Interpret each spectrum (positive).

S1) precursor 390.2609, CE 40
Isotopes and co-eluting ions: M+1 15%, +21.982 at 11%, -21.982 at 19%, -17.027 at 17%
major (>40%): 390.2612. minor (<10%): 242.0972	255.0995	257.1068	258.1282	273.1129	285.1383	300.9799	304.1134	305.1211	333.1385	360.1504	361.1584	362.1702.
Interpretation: No confident match or formula. It comes off at 417 s.

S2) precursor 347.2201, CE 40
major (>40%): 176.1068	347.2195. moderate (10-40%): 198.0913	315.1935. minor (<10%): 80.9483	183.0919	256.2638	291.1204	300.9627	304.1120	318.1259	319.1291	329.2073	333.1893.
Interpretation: No annotation. The spectrum may be mixed. It comes off at 415 s.

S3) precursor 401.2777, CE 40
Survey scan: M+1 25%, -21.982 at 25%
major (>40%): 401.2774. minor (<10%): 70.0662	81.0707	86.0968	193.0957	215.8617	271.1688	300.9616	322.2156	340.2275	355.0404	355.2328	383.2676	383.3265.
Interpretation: Mass differences fit H2O to 383.2676. By mass alone: 86.0968 C5H12N+, 81.0707 C6H9+. Commonly read as 86.0968 (leucine or isoleucine immonium), though other structures fit. It comes off at 418 s.

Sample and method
Sample origin: Triticum aestivum
Instrument: Thermo Q Exactive HF-X Orbitrap
Material: grain
Strain: Zhoumai 22
Extract: 80% methanol
Method: positive polarity, C18
This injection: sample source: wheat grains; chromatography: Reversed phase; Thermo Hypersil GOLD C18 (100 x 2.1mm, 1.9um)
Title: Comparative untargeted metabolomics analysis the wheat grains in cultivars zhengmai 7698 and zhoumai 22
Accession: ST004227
